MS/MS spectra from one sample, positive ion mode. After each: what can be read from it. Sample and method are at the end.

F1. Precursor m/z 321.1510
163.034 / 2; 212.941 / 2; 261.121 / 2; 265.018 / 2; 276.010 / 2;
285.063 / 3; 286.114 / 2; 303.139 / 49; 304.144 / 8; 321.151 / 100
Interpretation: Neutral losses: H2O to 303.139. No formula scored well. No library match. Retention time: 2.1 min.

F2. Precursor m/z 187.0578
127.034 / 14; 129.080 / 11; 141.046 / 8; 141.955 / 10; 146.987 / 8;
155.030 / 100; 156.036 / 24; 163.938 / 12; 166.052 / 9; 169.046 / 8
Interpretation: Ion formula probably C8H11O5+. This scan alone may not settle the call. Some main peaks are unassigned, so the spectrum may be mixed. Retention time: 2.1 min.

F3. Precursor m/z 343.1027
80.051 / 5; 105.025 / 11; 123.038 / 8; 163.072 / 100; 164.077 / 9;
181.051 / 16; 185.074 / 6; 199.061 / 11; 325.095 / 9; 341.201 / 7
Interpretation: Ion formula C15H19O9+; adduct and structure open. This scan alone may not settle the call. Some main peaks are unassigned, so the spectrum may be mixed. Retention time: 2.1 min.

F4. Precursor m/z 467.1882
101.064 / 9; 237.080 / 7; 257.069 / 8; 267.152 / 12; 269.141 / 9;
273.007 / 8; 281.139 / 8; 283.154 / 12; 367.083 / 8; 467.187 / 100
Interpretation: Ion formula probably C21H32NaO10+. This ion alone may not settle the call. Retention time: 2.2 min.

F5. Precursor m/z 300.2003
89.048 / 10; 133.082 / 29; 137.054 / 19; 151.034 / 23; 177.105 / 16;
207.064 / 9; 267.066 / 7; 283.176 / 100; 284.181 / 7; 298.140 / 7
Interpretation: Likely Hexaethylene glycol, OCCOCCOCCOCCOCCOCCO (C12H26O7, [M+NH4]+). This scan alone may not settle the call. Estimated probability 0.80. Retention time: 2.2 min.
Assigned peaks: 283.176: C12H27O7+ loss of NH3
Possible structures for C12H26O7 [M+NH4]+ (probability): Hexaethylene glycol, OCCOCCOCCOCCOCCOCCO 80%; something else 20%

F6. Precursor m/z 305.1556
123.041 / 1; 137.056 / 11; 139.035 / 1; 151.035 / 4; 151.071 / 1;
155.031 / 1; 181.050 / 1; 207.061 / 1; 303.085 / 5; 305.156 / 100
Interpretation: [M+Na]+ of C12H26O7; best candidate, uncertain: Hexaethylene glycol, OCCOCCOCCOCCOCCOCCO. This ion alone may not settle the call. Estimated probability 0.51. Retention time: 2.2 min.

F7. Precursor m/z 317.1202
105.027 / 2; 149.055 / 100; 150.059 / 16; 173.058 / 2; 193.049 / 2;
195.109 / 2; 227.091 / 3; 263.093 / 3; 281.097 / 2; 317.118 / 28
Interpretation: Ion formula C14H21O8+; adduct and structure open. This scan alone may not settle the call. Some main peaks are unassigned, so the spectrum may be mixed. Retention time: 2.2 min.

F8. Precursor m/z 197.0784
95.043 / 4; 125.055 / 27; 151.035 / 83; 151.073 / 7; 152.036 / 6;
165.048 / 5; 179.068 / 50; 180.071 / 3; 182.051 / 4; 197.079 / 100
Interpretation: Ion formula C10H13O4+; adduct and structure open. This scan alone may not settle the call. Retention time: 2.3 min.

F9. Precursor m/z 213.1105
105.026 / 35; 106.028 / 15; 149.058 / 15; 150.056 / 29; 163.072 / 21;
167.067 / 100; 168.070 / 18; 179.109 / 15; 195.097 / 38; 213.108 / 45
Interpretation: Ion formula C11H17O4+; adduct and structure open. This scan alone may not settle the call. Some main peaks are unassigned, so the spectrum may be mixed. Retention time: 2.3 min.

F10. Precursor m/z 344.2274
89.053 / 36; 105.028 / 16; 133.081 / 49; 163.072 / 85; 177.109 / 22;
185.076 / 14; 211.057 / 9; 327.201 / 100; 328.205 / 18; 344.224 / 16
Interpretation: Ion formula C14H34NO8+; adduct and structure open. This scan alone may not settle the call. Some main peaks are unassigned, so the spectrum may be mixed. Retention time: 2.3 min.

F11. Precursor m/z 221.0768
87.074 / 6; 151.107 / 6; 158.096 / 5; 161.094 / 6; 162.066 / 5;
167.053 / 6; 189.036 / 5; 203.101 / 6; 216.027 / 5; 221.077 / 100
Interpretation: Ion formula C10H14NaO4+; adduct and structure open. This ion alone may not settle the call. Retention time: 2.3 min.

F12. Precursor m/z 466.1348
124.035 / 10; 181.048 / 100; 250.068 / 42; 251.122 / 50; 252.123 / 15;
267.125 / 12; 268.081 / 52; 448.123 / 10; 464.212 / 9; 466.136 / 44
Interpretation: Ion formula probably C21H24NO11+. Estimated probability 0.60. Retention time: 2.3 min.
Assigned peaks: 181.048: C9H9O4+; 250.068: C12H12NO5+; 268.081: C12H14NO6+; 448.123: C21H22NO10+ loss of H2O; 466.136: C21H24NO11+ (precursor)

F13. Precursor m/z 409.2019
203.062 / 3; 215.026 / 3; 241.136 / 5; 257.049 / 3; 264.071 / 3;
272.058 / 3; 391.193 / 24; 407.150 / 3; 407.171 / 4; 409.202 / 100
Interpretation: No formula scored well. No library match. Retention time: 2.3 min.

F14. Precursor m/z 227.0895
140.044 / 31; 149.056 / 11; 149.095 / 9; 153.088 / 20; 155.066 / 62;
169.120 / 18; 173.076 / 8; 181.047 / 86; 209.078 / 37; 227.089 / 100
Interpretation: C11H15O5+; most likely C11H14O5 as [M+H]+. No structure assigned. Some main peaks are unassigned, so the spectrum may be mixed. Retention time: 2.4 min.

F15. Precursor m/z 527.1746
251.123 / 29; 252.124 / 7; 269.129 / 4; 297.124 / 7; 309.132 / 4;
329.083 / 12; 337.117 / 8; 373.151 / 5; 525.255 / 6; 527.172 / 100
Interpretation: Ion formula probably C24H31O13+. This scan alone may not settle the call. Retention time: 2.4 min.

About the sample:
Source: Homo sapiens
Instrument: maXis
Clinical group: healthy
Material: skin
Dataset: DrugMetabolism
Keywords: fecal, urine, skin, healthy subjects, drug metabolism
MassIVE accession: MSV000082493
